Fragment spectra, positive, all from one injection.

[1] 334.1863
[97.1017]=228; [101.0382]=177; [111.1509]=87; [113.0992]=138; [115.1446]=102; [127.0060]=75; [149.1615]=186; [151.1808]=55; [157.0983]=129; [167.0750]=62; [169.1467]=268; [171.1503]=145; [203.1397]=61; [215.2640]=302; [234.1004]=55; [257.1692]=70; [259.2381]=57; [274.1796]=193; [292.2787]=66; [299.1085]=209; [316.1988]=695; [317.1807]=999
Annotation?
Small ions: 101.0382 C8H5+, 97.1017 C7H13+. No formula scored well. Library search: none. Eluted at 19.5 min.

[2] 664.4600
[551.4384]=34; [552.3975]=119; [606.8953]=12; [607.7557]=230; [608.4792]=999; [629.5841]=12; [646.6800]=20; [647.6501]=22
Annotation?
Ion formula probably C42H64O4P+. The selected precursor is its M+1 isotope peak. Eluted at 22.2 min.

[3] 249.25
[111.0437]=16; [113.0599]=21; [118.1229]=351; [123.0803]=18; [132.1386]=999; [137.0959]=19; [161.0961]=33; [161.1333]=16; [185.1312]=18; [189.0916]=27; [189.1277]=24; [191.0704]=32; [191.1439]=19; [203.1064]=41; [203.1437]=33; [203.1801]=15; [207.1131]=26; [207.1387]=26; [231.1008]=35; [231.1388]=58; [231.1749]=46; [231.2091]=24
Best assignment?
No formula scored well. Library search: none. Eluted at 24.8 min.

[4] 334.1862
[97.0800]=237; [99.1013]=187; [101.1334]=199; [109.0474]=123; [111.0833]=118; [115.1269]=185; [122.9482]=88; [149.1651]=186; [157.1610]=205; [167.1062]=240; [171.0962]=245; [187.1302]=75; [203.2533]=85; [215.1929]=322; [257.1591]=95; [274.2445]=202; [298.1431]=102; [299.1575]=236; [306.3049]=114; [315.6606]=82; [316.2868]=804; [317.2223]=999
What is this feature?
No formula scored well. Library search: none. Eluted at 20.8 min.

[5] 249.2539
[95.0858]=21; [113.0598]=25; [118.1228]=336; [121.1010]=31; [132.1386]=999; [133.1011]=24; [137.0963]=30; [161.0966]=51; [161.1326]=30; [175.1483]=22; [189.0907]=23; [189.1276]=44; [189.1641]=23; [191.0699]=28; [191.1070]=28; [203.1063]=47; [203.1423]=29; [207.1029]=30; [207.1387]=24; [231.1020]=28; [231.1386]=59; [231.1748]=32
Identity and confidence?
Small ions: 132.1386 C7H18NO+, 118.1228 C6H16NO+. No formula scored well. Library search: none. Eluted at 24.1 min.

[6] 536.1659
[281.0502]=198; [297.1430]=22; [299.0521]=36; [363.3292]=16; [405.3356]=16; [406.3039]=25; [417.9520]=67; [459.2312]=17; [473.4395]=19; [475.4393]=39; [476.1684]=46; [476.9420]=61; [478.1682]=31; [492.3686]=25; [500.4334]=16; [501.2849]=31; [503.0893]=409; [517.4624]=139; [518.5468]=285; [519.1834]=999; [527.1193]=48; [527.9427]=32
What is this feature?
Reads as siloxane background ion. A better scan would help confirm this. Eluted at 18.9 min.

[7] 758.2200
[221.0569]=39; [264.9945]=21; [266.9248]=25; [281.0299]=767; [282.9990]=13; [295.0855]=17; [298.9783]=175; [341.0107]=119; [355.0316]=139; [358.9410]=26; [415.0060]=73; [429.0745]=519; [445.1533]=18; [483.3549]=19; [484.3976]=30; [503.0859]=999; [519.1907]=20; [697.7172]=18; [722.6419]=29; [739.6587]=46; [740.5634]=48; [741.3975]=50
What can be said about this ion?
Reads as siloxane background ion. A better scan would help confirm this. Eluted at 22.8 min.

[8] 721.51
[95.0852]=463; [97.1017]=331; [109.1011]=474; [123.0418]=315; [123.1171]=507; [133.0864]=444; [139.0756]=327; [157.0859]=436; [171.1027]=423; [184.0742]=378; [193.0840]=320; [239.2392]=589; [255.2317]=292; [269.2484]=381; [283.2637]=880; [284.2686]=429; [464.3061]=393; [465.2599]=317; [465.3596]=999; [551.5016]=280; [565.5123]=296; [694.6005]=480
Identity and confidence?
Small ions: 157.0859 C8H13O3+, 133.0864 C6H13O3+, 123.1171 C9H15+, 109.1011 C8H13+, 97.1017 C7H13+, 95.0852 C7H11+. Often a marker: 133.0864 (polyethylene glycol unit); isomers are possible. No formula scored well. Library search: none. Eluted at 22.7 min.

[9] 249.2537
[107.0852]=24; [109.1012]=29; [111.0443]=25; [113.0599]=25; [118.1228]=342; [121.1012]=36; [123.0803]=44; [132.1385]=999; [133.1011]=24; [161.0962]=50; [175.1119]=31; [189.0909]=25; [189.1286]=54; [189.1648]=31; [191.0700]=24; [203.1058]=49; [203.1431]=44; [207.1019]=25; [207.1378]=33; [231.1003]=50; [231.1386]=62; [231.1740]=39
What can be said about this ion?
Small ions: 132.1385 C7H18NO+, 118.1228 C6H16NO+. No formula scored well. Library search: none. Eluted at 23.0 min.

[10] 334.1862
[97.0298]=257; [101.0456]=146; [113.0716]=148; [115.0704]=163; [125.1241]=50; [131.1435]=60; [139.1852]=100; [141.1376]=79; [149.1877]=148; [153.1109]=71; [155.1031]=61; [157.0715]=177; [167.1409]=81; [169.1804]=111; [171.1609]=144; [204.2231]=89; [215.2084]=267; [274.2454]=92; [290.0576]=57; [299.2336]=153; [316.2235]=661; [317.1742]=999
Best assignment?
Small ions: 131.1435 C8H19O+, 113.0716 C5H9N2O+. No formula scored well. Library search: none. Eluted at 18.0 min.

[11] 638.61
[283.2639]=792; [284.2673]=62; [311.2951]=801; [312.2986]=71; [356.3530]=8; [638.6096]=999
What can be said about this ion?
No formula scored well. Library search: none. Eluted at 23.4 min.

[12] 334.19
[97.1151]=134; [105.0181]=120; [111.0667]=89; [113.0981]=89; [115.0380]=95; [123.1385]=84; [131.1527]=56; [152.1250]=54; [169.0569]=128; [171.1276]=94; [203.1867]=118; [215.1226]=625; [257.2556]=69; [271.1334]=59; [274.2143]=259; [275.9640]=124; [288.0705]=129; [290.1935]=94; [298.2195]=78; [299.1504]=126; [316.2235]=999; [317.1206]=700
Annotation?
Small ions: 111.0667 C4H7N4+, 105.0181 C3H5O4+. No formula scored well. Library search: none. Eluted at 25.1 min.

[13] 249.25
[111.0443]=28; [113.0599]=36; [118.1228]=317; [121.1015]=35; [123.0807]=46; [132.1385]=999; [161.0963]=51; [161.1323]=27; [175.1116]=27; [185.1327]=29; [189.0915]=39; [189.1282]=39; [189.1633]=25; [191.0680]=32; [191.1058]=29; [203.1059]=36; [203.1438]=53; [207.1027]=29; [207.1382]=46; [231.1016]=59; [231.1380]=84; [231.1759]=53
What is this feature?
No formula scored well. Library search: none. Eluted at 21.1 min.

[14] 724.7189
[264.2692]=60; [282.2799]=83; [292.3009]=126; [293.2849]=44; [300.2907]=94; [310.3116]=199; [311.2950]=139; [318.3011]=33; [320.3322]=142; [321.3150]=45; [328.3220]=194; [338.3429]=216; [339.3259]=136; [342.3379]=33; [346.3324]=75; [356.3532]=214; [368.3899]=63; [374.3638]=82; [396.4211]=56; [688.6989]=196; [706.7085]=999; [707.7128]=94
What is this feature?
No formula scored well. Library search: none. Eluted at 26.3 min.

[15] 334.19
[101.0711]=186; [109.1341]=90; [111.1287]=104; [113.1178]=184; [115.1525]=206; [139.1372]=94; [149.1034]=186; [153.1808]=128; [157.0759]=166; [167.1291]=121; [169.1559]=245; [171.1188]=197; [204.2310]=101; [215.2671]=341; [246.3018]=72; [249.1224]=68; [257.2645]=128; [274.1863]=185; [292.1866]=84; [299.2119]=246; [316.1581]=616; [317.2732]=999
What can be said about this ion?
Small ions: 167.1291 C8H15N4+, 157.0759 C10H9N2+, 101.0711 C4H9N2O+. No formula scored well. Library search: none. Eluted at 20.3 min.

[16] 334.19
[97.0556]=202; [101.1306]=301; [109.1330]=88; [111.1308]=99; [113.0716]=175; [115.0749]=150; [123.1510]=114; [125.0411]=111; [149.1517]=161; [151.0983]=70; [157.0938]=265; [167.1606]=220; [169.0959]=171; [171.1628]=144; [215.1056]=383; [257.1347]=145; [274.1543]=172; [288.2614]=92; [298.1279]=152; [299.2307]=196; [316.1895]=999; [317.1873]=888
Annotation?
Small ions: 113.0716 C5H9N2O+. No formula scored well. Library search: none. Eluted at 18.9 min.

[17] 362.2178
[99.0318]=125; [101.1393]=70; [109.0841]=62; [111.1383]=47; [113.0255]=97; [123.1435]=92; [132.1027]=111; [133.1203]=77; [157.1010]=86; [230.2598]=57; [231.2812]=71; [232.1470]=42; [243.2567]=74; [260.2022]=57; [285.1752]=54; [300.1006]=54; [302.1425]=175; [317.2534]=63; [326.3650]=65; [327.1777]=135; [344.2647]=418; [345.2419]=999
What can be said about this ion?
Small ions: 157.1010 C12H13+, 132.1027 C6H14NO2+. No formula scored well. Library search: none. Eluted at 21.4 min.

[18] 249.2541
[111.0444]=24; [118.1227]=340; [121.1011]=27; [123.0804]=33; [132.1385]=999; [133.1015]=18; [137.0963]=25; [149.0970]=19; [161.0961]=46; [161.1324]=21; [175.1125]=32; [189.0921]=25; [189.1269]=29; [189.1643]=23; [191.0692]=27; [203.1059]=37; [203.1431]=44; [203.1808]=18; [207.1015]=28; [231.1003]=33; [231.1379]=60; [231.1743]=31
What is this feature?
Small ions: 132.1385 C7H18NO+, 118.1227 C6H16NO+. No formula scored well. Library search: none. Eluted at 24.5 min.

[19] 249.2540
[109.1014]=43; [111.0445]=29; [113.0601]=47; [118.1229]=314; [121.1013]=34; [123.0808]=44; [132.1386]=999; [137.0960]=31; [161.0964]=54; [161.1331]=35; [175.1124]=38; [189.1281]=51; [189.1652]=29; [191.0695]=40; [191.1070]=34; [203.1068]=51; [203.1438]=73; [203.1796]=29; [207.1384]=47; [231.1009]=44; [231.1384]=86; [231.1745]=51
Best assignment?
Small ions: 132.1386 C7H18NO+, 118.1229 C6H16NO+. No formula scored well. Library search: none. Eluted at 22.4 min.

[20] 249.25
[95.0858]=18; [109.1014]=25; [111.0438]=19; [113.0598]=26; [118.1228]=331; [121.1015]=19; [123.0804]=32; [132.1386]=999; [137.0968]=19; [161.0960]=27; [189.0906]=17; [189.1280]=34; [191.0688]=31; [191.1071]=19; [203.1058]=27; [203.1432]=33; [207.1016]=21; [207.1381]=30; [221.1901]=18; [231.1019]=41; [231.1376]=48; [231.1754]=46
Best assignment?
No formula scored well. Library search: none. Eluted at 24.4 min.

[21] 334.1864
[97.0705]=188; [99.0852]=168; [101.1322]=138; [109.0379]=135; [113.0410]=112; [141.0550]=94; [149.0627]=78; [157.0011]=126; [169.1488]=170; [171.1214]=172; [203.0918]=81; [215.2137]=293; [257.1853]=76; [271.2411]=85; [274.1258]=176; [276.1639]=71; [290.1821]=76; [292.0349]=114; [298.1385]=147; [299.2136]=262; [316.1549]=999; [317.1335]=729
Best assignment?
Small ions: 141.0550 C7H9O3+, 101.1322 C7H17+. No formula scored well. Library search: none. Eluted at 22.5 min.

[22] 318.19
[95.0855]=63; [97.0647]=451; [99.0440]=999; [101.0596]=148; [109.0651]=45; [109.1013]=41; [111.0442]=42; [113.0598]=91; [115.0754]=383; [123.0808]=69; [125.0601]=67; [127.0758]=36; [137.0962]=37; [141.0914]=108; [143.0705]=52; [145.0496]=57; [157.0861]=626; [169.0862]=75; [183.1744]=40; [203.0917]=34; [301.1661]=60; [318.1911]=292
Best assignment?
Small ions: 157.0861 C8H13O3+, 145.0496 C6H9O4+, 143.0705 C7H11O3+, 141.0914 C8H13O2+, 125.0601 C7H9O2+, 123.0808 C8H11O+, 115.0754 C6H11O2+, 113.0598 C6H9O2+, 101.0596 C5H9O2+, 99.0440 C5H7O2+, 97.0647 C6H9O+, 95.0855 C7H11+. No formula scored well. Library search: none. Eluted at 16.8 min.

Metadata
Acquired on: LTQ Velos ETD
Sample: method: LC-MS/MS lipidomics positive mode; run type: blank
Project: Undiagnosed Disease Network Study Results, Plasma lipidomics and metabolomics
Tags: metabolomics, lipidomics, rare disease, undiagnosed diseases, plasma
